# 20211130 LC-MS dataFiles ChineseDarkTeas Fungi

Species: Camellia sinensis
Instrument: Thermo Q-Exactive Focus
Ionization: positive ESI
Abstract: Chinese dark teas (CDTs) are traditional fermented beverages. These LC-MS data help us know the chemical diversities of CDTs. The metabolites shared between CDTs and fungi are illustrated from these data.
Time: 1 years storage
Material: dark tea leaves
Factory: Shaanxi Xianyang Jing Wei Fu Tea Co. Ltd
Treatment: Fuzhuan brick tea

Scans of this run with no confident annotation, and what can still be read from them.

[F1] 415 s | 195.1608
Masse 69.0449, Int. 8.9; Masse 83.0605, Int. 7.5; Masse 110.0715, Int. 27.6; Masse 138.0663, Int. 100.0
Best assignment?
By mass alone: 110.0715 C5H8N3+, 83.0605 C4H7N2+, 69.0449 C3H5N2+. Possible markers: 110.0715 (histidine immonium). No confident formula. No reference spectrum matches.

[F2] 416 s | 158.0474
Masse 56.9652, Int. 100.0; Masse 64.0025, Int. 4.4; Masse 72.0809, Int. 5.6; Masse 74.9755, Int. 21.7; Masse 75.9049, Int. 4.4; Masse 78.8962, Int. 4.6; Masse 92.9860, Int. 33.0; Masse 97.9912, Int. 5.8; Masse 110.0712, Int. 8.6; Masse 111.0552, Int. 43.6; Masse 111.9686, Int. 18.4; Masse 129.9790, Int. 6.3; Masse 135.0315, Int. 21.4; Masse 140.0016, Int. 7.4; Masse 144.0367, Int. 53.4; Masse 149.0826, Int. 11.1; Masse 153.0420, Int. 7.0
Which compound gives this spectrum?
By mass alone: 110.0712 C5H8N3+. No confident formula. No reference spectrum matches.

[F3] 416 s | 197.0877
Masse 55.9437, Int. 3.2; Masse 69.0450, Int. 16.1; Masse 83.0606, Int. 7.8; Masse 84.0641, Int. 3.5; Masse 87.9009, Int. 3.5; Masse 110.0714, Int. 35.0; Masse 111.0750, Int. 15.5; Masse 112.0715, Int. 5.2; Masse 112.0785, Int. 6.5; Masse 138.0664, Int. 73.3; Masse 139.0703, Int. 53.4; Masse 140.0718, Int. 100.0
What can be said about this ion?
By mass alone: 83.0606 C4H7N2+, 69.0450 C3H5N2+. No confident formula. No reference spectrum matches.

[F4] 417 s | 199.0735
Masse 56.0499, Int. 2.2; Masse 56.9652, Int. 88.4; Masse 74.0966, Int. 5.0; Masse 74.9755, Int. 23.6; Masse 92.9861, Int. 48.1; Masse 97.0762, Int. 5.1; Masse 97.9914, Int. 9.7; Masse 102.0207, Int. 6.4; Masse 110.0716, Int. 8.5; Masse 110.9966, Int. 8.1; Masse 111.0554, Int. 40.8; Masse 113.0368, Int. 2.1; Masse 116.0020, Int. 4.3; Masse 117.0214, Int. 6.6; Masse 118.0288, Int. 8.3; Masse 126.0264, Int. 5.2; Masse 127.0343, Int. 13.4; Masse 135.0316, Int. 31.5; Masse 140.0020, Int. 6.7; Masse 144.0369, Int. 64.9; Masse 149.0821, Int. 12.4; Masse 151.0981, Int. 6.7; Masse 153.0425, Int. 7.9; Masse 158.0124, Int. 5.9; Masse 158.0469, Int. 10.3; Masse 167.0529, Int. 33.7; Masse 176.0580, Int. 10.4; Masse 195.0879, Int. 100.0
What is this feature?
Ion formula probably C11H12NaO2+. Another ion of the same compound would help confirm this. Much of the strong signal is not assigned to this ion.

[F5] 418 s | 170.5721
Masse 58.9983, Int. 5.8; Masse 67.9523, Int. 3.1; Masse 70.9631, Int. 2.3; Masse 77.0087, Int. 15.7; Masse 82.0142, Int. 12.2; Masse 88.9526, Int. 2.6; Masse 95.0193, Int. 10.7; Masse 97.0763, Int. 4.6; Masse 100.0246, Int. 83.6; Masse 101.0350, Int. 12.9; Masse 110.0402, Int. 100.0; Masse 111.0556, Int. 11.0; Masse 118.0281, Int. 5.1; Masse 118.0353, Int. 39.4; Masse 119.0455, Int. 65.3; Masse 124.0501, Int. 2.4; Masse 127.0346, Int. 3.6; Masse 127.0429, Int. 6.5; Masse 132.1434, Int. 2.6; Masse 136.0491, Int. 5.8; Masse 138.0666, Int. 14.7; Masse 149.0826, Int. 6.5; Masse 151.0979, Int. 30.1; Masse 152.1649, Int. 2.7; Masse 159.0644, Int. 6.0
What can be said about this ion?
No confident formula. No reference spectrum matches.

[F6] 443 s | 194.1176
Masse 58.0655, Int. 15.3 <C3H8N+>; Masse 107.0493, Int. 18.6 <C7H7O+ loss of C4H9NO>; Masse 111.9689, Int. 2.1; Masse 124.0148, Int. 1.3; Masse 130.0162, Int. 1.4; Masse 135.0441, Int. 60.4 <C8H7O2+ loss of C3H9N>; Masse 170.9733, Int. 2.3; Masse 194.1178, Int. 100.0 <C11H16NO2+ precursor>
Annotation?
Ion C11H16NO2+, likely [M]+ of C11H16NO2; structure open.
Candidates for C11H16NO2 [M]+, with the chance of each: (4-carboxyphenyl)methyl-trimethylazanium, C[N+](C)(C)Cc1ccc(C(=O)O)cc1 0.52 | (3-carboxyphenyl)methyl-trimethylazanium, C[N+](C)(C)Cc1cccc(C(=O)O)c1 0.06 | none of these 0.42

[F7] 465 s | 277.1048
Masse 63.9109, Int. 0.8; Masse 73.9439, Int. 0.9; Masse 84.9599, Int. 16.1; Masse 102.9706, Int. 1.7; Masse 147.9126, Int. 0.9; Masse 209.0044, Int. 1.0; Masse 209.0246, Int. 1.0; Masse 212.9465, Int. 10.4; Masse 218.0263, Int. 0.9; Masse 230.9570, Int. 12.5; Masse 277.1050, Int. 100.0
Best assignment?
Reads as inorganic or metal-containing ion.

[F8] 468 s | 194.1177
Masse 58.0655, Int. 14.2 <C3H8N+>; Masse 107.0492, Int. 20.3 <C7H7O+ loss of C4H9NO>; Masse 130.0167, Int. 1.8; Masse 135.0442, Int. 67.5 <C8H7O2+ loss of C3H9N>; Masse 170.9725, Int. 2.8; Masse 194.1177, Int. 100.0 <C11H16NO2+ precursor>
Best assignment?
Ion C11H16NO2+, likely [M]+ of C11H16NO2; structure open.
Candidates for C11H16NO2 [M]+, with the chance of each: (4-carboxyphenyl)methyl-trimethylazanium, C[N+](C)(C)Cc1ccc(C(=O)O)cc1 0.52 | (3-carboxyphenyl)methyl-trimethylazanium, C[N+](C)(C)Cc1cccc(C(=O)O)c1 0.06 | none of these 0.42

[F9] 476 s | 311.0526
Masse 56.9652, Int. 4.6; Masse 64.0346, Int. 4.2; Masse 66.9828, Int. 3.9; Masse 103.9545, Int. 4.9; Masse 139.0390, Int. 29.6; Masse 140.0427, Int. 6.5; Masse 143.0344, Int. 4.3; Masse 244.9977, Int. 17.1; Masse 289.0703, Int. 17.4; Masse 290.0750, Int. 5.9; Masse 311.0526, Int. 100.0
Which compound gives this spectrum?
Ion formula C15H12NaO6+; adduct and structure open. Another ion of the same compound would help confirm this.

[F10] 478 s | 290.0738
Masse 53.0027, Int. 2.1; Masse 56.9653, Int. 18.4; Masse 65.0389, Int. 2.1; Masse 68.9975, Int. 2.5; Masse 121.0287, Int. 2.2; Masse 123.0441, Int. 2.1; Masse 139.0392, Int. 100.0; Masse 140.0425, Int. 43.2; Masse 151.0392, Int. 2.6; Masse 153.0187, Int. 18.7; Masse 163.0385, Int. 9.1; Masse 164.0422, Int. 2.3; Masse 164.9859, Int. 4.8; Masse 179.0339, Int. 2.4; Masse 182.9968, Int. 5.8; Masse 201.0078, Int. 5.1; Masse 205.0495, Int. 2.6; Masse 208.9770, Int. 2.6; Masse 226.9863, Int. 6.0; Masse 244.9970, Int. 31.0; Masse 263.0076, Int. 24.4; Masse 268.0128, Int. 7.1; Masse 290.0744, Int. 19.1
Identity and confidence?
Ion C15H13O6+, likely [M+H]+ of C15H12O6; structure open. The selected precursor is its M+1 isotope peak.

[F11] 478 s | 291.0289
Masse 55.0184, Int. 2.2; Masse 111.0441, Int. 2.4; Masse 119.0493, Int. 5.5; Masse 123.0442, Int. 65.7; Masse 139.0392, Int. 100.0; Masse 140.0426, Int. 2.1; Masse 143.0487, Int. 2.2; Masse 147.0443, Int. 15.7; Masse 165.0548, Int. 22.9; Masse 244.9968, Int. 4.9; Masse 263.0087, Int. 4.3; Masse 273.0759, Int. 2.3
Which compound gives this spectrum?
By mass alone: 139.0392 C7H7O3+, 123.0442 C7H7O2+. No confident formula. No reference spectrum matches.

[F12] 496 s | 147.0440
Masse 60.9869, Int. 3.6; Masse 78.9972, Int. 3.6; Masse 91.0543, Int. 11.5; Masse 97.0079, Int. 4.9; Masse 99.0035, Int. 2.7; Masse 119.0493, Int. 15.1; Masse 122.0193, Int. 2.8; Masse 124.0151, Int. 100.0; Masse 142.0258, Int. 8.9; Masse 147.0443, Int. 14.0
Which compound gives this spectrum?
Ion formula C9H7O2+; adduct and structure open. Much of the strong signal is not assigned to this ion.

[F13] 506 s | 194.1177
Masse 57.0363, Int. 6.2; Masse 58.0655, Int. 11.1 <C3H8N+>; Masse 63.0200, Int. 4.9; Masse 99.0273, Int. 5.4; Masse 107.0492, Int. 26.2 <C7H7O+ loss of C4H9NO>; Masse 135.0444, Int. 60.3 <C8H7O2+ loss of C3H9N>; Masse 194.1178, Int. 100.0 <C11H16NO2+ precursor>
Annotation?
Ion C11H16NO2+, likely [M]+ of C11H16NO2; structure open.
Candidates for C11H16NO2 [M]+, with the chance of each: (4-carboxyphenyl)methyl-trimethylazanium, C[N+](C)(C)Cc1ccc(C(=O)O)cc1 0.51 | (3-carboxyphenyl)methyl-trimethylazanium, C[N+](C)(C)Cc1cccc(C(=O)O)c1 0.06 | none of these 0.43

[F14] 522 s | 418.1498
Masse 85.9721, Int. 3.0; Masse 107.0492, Int. 3.7 <C7H7O+>; Masse 113.8587, Int. 2.4; Masse 137.9208, Int. 2.4; Masse 139.0393, Int. 42.6 <C7H7O3+>; Masse 149.0601, Int. 3.0 <C9H9O2+>; Masse 163.0394, Int. 5.9 <C9H7O3+>; Masse 177.0549, Int. 29.1 <C10H9O3+>; Masse 192.7852, Int. 2.7; Masse 201.0538, Int. 3.3; Masse 205.0495, Int. 3.9 <C11H9O4+>; Masse 250.1064, Int. 24.0; Masse 262.1078, Int. 9.7 <C14H16NO4+>; Masse 274.1071, Int. 3.7 <C15H16NO4+>; Masse 355.0803, Int. 4.5; Masse 399.4730, Int. 3.0; Masse 400.1382, Int. 29.9; Masse 418.1506, Int. 100.0 <C21H24NO8+ precursor>
What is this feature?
Likely CCN1C(=O)CCC1c1c(O)cc(O)c2c1OC(c1cc(O)c(O)c(O)c1)C(O)C2 or a close isomer (C21H23NO8, [M+H]+).
Candidates for C21H23NO8 [M+H]+, with the chance of each: CCN1C(=O)CCC1c1c(O)cc(O)c2c1OC(c1cc(O)c(O)c(O)c1)C(O)C2 0.36 | none of these 0.64

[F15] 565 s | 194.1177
Masse 58.0656, Int. 15.8 <C3H8N+>; Masse 107.0493, Int. 20.0 <C7H7O+ loss of C4H9NO>; Masse 130.0170, Int. 2.0; Masse 135.0442, Int. 67.3 <C8H7O2+ loss of C3H9N>; Masse 170.9737, Int. 1.7; Masse 194.1178, Int. 100.0 <C11H16NO2+ precursor>
What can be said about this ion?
Ion C11H16NO2+, likely [M]+ of C11H16NO2; structure open.
Candidates for C11H16NO2 [M]+, with the chance of each: (4-carboxyphenyl)methyl-trimethylazanium, C[N+](C)(C)Cc1ccc(C(=O)O)cc1 0.52 | (3-carboxyphenyl)methyl-trimethylazanium, C[N+](C)(C)Cc1cccc(C(=O)O)c1 0.06 | none of these 0.42

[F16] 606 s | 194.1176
Masse 58.0655, Int. 15.1 <C3H8N+>; Masse 107.0492, Int. 17.0 <C7H7O+ loss of C4H9NO>; Masse 130.0166, Int. 1.5; Masse 135.0442, Int. 59.6 <C8H7O2+ loss of C3H9N>; Masse 142.9796, Int. 1.3; Masse 170.9731, Int. 2.4; Masse 194.1178, Int. 100.0 <C11H16NO2+ precursor>
What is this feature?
Ion C11H16NO2+, likely [M]+ of C11H16NO2; structure open.
Candidates for C11H16NO2 [M]+, with the chance of each: (4-carboxyphenyl)methyl-trimethylazanium, C[N+](C)(C)Cc1ccc(C(=O)O)cc1 0.52 | (3-carboxyphenyl)methyl-trimethylazanium, C[N+](C)(C)Cc1cccc(C(=O)O)c1 0.06 | none of these 0.42

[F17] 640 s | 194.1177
Masse 58.0654, Int. 7.9 <C3H8N+>; Masse 83.9693, Int. 5.0; Masse 89.8653, Int. 5.3; Masse 107.0495, Int. 22.7 <C7H7O+ loss of C4H9NO>; Masse 135.0441, Int. 68.9 <C8H7O2+ loss of C3H9N>; Masse 171.1579, Int. 6.0; Masse 192.1672, Int. 5.3; Masse 194.1175, Int. 100.0 <C11H16NO2+ precursor>
Annotation?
Ion C11H16NO2+, likely [M]+ of C11H16NO2; structure open.
Candidates for C11H16NO2 [M]+, with the chance of each: (4-carboxyphenyl)methyl-trimethylazanium, C[N+](C)(C)Cc1ccc(C(=O)O)cc1 0.51 | (3-carboxyphenyl)methyl-trimethylazanium, C[N+](C)(C)Cc1cccc(C(=O)O)c1 0.06 | none of these 0.43

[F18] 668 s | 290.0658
Masse 51.9607, Int. 2.1; Masse 84.9602, Int. 4.2; Masse 109.0520, Int. 3.2; Masse 124.0397, Int. 3.4 <C6H6NO2+>; Masse 136.0396, Int. 2.8 <C7H6NO2+>; Masse 142.0646, Int. 2.0; Masse 152.0331, Int. 2.3; Masse 153.0421, Int. 18.2 <C7H7NO3+•>; Masse 158.9245, Int. 2.2; Masse 170.0604, Int. 27.3 <C11H8NO+>; Masse 198.0551, Int. 24.6 <C12H8NO2+ loss of C2H4O4>; Masse 199.0627, Int. 3.3; Masse 216.0651, Int. 3.7 <C12H10NO3+ loss of C2H2O3>; Masse 226.0503, Int. 9.5 <C13H8NO3+ loss of CH2O2 + H2O>; Masse 246.0755, Int. 3.3 <C13H12NO4+ loss of CO2>; Masse 254.0444, Int. 28.1 <C14H8NO4+ loss of 2 H2O>; Masse 272.0554, Int. 59.9 <C14H10NO5+ loss of H2O>; Masse 290.0659, Int. 100.0 <C14H12NO6+ precursor>
Identity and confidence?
[M+H]+ of C14H11NO6; best candidate, uncertain: 5-(3-carboxy-4-hydroxyanilino)-2-hydroxybenzoic acid, O=C(O)c1cc(Nc2ccc(O)c(C(=O)O)c2)ccc1O. Likely class: Benzene and substituted derivatives.
Candidates for C14H11NO6 [M+H]+, with the chance of each: 5-(3-carboxy-4-hydroxyanilino)-2-hydroxybenzoic acid, O=C(O)c1cc(Nc2ccc(O)c(C(=O)O)c2)ccc1O 0.53 | 3-(5-carboxy-2-hydroxyanilino)-4-hydroxybenzoic acid, O=C(O)c1ccc(O)c(Nc2cc(C(=O)O)ccc2O)c1 0.11 | O=C(O)c1cccc(O)c1Nc1c(O)cccc1C(=O)O (in silico) 0.03 | none of these 0.33

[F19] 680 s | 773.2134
Masse 57.0337, Int. 2.9; Masse 61.0285, Int. 2.1; Masse 69.0337, Int. 7.7 <C4H5O+>; Masse 81.0334, Int. 3.2; Masse 85.0285, Int. 21.4 <C4H5O2+>; Masse 97.0284, Int. 3.5; Masse 137.0244, Int. 2.1; Masse 145.0494, Int. 9.2 <C6H9O4+>; Masse 153.0175, Int. 2.6; Masse 229.0497, Int. 3.8; Masse 303.0500, Int. 100.0 <C15H11O7+>; Masse 465.1038, Int. 15.6 <C21H21O12+>; Masse 711.0810, Int. 2.3
Identity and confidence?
Ion C33H41O21+, likely [M+H]+ of C33H40O21; structure open.
Candidates for C33H40O21 [M+H]+, with the chance of each: CC1OC(OC2C(Oc3c(-c4ccc(O)c(O)c4)oc4cc(OC5OC(CO)C(O)C(O)C5O)cc(O)c4c3=O)OC(CO)C(O)C2O)C(O)C(O)C1O 0.08 | CC1OC(OCC2OC(Oc3c(-c4ccc(O)cc4)oc4cc(O)c(OC5OC(CO)C(O)C(O)C5O)c(O)c4c3=O)C(O)C(O)C2O)C(O)C(O)C1O 0.04 | CC1OC(OCC2OC(Oc3cc(O)c4c(=O)c(OC5OC(CO)C(O)C(O)C5O)c(-c5ccc(O)c(O)c5)oc4c3)C(O)C(O)C2O)C(O)C(O)C1O 0.03 | none of these 0.85
